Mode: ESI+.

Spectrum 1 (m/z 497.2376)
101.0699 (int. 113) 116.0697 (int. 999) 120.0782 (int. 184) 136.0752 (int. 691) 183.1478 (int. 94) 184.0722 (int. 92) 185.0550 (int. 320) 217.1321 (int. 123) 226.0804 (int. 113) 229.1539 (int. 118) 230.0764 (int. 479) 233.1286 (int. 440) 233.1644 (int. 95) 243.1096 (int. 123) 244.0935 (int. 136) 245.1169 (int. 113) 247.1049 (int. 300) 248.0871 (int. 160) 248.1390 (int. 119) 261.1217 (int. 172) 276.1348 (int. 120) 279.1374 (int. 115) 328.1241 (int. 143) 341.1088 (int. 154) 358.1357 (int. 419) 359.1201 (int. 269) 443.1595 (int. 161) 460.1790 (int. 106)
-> Low-mass fragments fit 116.0697 C5H10NO2+, 101.0699 C4H9N2O+. No confident formula. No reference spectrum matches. Retention time: 4.6 min.

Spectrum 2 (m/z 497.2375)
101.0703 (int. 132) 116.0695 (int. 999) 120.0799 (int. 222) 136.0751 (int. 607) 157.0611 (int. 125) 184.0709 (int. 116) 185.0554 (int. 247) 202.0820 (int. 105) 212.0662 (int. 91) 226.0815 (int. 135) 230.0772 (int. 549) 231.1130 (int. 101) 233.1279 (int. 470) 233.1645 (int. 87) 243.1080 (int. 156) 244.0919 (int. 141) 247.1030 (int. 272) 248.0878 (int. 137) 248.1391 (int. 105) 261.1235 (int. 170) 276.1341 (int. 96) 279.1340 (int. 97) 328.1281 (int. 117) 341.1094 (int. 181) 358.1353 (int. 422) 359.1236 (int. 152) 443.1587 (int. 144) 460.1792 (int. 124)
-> Low-mass fragments fit 116.0695 C5H10NO2+, 101.0703 C4H9N2O+. No confident formula. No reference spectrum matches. Retention time: 4.6 min.

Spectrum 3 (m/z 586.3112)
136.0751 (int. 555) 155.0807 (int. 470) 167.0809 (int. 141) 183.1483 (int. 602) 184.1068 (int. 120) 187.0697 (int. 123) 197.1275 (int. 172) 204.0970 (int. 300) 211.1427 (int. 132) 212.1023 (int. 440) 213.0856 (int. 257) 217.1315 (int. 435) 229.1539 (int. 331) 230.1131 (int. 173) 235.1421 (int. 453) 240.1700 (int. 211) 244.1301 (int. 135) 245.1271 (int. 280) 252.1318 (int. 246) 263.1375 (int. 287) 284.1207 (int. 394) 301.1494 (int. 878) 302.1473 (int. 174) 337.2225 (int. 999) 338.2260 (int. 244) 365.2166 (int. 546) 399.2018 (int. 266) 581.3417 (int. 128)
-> Tentative composition C26H44N5O10+. The call may need more than this one scan. Confidence 0.52. Retention time: 4.8 min.
Peak assignments: 136.0751 C8H10NO+; 155.0807 C7H11N2O2+; 167.0809 C8H11N2O2+; 183.1483 C10H19N2O+; 184.1068 C8H14N3O2+; 187.0697 C7H11N2O4+; 197.1275 C10H17N2O2+; 204.0970 C7H14N3O4+; 211.1427 C11H19N2O2+; 212.1023 C9H14N3O3+; 213.0856 C9H13N2O4+; 217.1315 C13H17N2O+; 229.1539 C11H21N2O3+; 230.1131 C9H16N3O4+; 235.1421 C13H19N2O2+; 240.1700 C12H22N3O2+; 245.1271 C14H17N2O2+; 252.1318 C12H18N3O3+; 263.1375 C14H19N2O3+; 302.1473 C16H20N3O3+

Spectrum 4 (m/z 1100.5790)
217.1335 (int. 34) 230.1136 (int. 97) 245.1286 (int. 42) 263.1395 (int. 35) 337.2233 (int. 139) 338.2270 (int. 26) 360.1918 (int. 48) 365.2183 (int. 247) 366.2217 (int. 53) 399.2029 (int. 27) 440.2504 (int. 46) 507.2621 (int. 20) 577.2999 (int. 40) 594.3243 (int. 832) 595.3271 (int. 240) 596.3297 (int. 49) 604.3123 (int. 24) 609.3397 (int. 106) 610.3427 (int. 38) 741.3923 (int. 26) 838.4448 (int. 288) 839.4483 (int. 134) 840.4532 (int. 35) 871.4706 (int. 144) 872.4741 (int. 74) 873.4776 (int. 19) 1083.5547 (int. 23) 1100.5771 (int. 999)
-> Composition C55H78N11O13+; not identified further. Class: Carboxylic acids and derivatives. Confidence 0.98. Retention time: 4.7 min.
Peak assignments: 217.1335 C13H17N2O+; 1100.5771 C55H78N11O13+ (precursor)

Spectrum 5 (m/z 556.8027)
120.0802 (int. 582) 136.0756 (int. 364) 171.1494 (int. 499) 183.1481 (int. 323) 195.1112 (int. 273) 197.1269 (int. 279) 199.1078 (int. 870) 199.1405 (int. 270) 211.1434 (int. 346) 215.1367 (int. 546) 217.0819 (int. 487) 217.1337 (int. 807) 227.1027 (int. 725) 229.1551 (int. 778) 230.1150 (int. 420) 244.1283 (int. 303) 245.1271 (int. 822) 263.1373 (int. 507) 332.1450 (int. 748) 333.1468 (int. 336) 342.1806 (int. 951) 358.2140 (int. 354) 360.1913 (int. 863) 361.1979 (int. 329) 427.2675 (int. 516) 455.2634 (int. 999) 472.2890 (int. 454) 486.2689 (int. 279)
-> Low-mass fragments fit 171.1494 C9H19N2O+, 120.0802 C8H10N+. No confident formula. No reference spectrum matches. Retention time: 4.6 min.

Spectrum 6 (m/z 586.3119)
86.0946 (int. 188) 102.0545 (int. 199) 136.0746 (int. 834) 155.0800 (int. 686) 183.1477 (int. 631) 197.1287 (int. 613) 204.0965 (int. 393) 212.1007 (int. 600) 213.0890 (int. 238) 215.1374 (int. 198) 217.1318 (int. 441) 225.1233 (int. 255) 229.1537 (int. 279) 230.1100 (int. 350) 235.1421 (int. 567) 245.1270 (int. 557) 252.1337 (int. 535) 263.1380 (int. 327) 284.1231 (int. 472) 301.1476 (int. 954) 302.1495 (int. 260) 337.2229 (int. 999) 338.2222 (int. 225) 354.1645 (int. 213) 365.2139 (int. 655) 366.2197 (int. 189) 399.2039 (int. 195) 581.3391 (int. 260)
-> Low-mass fragments fit 102.0545 C4H8NO2+, 86.0946 C5H12N+. No confident formula. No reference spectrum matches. Retention time: 4.7 min.

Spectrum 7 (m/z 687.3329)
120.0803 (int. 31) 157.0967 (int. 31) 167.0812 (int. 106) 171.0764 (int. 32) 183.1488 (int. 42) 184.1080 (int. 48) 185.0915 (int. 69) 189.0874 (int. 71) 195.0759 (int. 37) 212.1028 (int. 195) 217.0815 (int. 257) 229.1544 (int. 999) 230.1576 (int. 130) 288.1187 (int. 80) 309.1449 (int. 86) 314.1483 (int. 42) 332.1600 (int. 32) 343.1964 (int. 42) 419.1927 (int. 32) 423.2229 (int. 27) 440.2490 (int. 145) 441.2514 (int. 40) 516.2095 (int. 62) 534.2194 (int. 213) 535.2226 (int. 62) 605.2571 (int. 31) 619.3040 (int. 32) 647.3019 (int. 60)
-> No confident formula. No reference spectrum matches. Retention time: 4.7 min.

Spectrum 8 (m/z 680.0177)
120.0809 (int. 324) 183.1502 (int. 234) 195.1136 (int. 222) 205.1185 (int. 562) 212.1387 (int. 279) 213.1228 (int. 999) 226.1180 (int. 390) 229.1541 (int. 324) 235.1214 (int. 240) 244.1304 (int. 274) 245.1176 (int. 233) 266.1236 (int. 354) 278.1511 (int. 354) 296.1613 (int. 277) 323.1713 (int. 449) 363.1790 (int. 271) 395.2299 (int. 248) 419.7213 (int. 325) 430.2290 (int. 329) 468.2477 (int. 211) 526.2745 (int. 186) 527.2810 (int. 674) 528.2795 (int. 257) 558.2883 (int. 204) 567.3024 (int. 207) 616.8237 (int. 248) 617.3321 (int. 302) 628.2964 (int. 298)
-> Low-mass fragments fit 120.0809 C8H10N+. No confident formula. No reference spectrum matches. Retention time: 4.6 min.

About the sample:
Organism: Staphylococcus aureus
Instrument: impact
Study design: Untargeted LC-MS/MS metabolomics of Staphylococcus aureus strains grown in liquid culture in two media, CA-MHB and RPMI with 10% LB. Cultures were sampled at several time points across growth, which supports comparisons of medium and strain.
Time: 1.0 h
Method: positive polarity, MS2
Medium: CA-MHB
Strain: LAC
Title: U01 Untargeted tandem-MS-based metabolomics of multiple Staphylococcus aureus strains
